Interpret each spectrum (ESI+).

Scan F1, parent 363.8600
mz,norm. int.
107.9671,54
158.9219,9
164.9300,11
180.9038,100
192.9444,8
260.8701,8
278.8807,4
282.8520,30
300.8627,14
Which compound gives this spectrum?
Likely inorganic or metal-containing ion. Confidence 0.80. Observed at 3.9 min.

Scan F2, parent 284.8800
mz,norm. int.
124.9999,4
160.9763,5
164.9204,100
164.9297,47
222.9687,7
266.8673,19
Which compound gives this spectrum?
Likely inorganic or metal-containing ion. Confidence 0.65. Observed at 3.9 min.

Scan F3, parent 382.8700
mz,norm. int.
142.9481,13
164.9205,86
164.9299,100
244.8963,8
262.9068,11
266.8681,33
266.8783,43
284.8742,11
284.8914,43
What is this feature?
Likely inorganic or metal-containing ion. Confidence 0.80. Observed at 3.9 min.

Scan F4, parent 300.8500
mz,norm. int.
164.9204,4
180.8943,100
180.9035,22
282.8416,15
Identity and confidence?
Likely inorganic or metal-containing ion. Confidence 0.65. Observed at 3.9 min.

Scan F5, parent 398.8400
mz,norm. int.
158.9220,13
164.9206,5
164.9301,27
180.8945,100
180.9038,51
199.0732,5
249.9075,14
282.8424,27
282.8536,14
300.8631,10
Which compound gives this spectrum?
Likely inorganic or metal-containing ion. Confidence 0.65. Observed at 4.0 min.

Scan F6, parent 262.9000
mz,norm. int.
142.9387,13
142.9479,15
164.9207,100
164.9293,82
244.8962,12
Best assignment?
Likely inorganic or metal-containing ion. Confidence 0.65. Observed at 4.0 min.

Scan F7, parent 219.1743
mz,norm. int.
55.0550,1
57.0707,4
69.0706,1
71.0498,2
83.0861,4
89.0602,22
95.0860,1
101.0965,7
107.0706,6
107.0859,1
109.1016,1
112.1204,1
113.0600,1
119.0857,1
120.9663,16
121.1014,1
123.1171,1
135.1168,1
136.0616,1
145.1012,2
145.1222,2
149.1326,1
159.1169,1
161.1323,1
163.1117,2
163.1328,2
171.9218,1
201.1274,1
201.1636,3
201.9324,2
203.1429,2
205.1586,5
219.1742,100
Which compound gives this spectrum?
The ion is C15H23O+. Observed at 4.0 min.

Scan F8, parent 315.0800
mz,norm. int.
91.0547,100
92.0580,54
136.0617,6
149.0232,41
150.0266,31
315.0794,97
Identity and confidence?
Likely EDTA, O=C(O)CN(CCN(CC(=O)O)CC(=O)O)CC(=O)O (C10H16N2O8, [M+Na]+). Likely class: Carboxylic acids and derivatives. This ion alone may not settle the call. Confidence 0.88. Observed at 4.0 min.
Peaks: 91.0547 C7H7+; 136.0617 C4H10NO4+ (loss of C6H6NNaO4); 149.0232 C8H5O3+ (loss of C2H11N2NaO5); 315.0794 precursor

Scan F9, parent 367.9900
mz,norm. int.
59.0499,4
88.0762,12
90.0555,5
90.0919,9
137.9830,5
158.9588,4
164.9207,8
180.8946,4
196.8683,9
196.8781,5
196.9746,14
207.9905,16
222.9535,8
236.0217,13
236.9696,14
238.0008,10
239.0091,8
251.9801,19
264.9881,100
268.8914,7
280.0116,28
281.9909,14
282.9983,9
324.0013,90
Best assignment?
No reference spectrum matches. No confident formula. Mass differences fit CO2 to 324.0013, C3H2O3 to 281.9909. By mass alone: 90.0919 C4H12NO+, 88.0762 C4H10NO+. Observed at 4.1 min.

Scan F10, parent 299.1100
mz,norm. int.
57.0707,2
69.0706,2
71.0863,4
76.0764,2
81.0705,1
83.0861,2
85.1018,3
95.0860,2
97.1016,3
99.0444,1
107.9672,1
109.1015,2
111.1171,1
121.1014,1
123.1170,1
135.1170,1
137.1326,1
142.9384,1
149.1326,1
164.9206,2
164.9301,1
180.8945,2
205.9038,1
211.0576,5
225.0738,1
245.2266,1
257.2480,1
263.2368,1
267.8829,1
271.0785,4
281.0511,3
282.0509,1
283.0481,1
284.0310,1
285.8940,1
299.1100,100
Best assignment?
Ion formula probably C12H20NaO7+. The call may need more than this one scan. Confidence 0.60. Observed at 4.1 min.
Candidates for C12H20O7 [M+Na]+, with the chance of each: Triethyl citrate, CCOC(=O)CC(O)(CC(=O)OCC)C(=O)OCC (0.26); none of these (0.74)
Peaks: 57.0707 C4H9+; 69.0706 C5H9+; 71.0863 C5H11+; 81.0705 C6H9+; 83.0861 C6H11+; 85.1018 C6H13+; 95.0860 C7H11+; 97.1016 C7H13+; 99.0444 C5H7O2+; 109.1015 C8H13+ (loss of C4H7NaO7); 111.1171 C8H15+ (loss of C4H5NaO7); 121.1014 C9H13+ (loss of C3H7NaO7); 123.1170 C9H15+ (loss of C3H5NaO7); 135.1170 C10H15+ (loss of C2H5NaO7); 137.1326 C10H17+ (loss of C2H3NaO7); 211.0576 C8H12NaO5+ (loss of C4H8O2); 225.0738 C9H14NaO5+ (loss of C3H6O2); 299.1100 precursor

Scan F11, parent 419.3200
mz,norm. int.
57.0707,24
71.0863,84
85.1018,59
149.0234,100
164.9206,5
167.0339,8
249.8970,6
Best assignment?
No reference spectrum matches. Tentative formulas, best first: C23H47O4S+ (score 0.10, explains 58%). By mass alone: 85.1018 C6H13+, 71.0863 C5H11+. Observed at 4.2 min.

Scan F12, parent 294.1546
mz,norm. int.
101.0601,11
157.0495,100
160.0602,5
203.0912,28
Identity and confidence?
[M+NH4]+ of C12H20O7; probably Triethyl citrate, CCOC(=O)CC(O)(CC(=O)OCC)C(=O)OCC or a near isomer. Likely class: Carboxylic acids and derivatives. Confidence 0.88. Observed at 5.2 min.
Candidates for C12H20O7 [M+NH4]+, with the chance of each: Triethyl citrate, CCOC(=O)CC(O)(CC(=O)OCC)C(=O)OCC (0.43); none of these (0.57)
Peaks: 101.0601 C5H9O2+ (loss of C7H15NO5); 157.0495 C7H9O4+ (loss of C5H15NO3); 160.0602 C6H10NO4+ (loss of C6H14O3); 203.0912 C9H15O5+ (loss of C3H9NO2)

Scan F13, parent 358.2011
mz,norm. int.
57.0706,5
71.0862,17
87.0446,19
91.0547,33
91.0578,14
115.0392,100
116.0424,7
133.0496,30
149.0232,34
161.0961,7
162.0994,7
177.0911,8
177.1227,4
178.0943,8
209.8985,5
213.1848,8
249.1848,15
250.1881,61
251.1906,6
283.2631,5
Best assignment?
Ion C21H28NO4+, likely [M+NH4]+ of C21H24O4; structure open. Confidence 0.86. Observed at 5.5 min.
Peaks: 57.0706 C4H9+; 71.0862 C5H11+; 87.0446 C4H7O2+; 91.0547 C7H7+; 115.0392 C5H7O3+; 133.0496 C5H9O4+; 149.0232 C8H5O3+; 161.0961 C11H13O+ (loss of C10H15NO3); 177.0911 C11H13O2+ (loss of C10H15NO2); 249.1848 C16H25O2+ (loss of C5H3NO2)

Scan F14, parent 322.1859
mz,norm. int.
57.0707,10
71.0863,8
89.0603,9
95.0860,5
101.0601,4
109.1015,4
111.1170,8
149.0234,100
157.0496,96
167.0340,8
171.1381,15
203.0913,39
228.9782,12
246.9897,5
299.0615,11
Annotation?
Ion C14H28NO7+, likely [M+NH4]+ of C14H24O7; structure open. Confidence 0.89. Observed at 5.5 min.
Candidates for C14H24O7 [M+NH4]+, with the chance of each: CCCCOC(=O)CC(O)(CC(=O)OCC)C(=O)OCC (0.14); triethyl 2-ethoxypropane-1,2,3-tricarboxylate, CCOC(=O)CC(CC(=O)OCC)(OCC)C(=O)OCC (0.07); diethyl 2-(diethoxymethyl)-3-formylbutanedioate, CCOC(=O)C(C=O)C(C(=O)OCC)C(OCC)OCC (0.05); none of these (0.74)
Peaks: 57.0707 C4H9+; 71.0863 C5H11+; 89.0603 C4H9O2+; 95.0860 C7H11+; 101.0601 C5H9O2+; 109.1015 C8H13+; 111.1170 C8H15+; 149.0234 C8H5O3+ (loss of C6H23NO4); 157.0496 C7H9O4+ (loss of C7H19NO3); 167.0340 C8H7O4+ (loss of C6H21NO3); 171.1381 C10H19O2+ (loss of C4H9NO5); 203.0913 C9H15O5+ (loss of C5H13NO2)

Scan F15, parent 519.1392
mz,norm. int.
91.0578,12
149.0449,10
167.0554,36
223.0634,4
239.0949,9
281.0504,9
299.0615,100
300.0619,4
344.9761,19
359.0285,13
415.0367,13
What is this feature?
Likely siloxane background ion. Confidence 0.95. Observed at 5.6 min.

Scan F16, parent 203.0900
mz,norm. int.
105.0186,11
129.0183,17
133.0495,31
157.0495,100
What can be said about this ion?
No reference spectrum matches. No confident formula. Mass differences fit C2H6O to 157.0495. By mass alone: 105.0186 C3H5O4+. Observed at 6.1 min.

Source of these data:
Organism: Aspergillus nidulans
Acquired on: Q Exactive
Preparation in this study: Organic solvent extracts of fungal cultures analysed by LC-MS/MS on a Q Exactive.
Extract: organic solvent extract
Strain: FGSC A4
Genotype: wild type
Title: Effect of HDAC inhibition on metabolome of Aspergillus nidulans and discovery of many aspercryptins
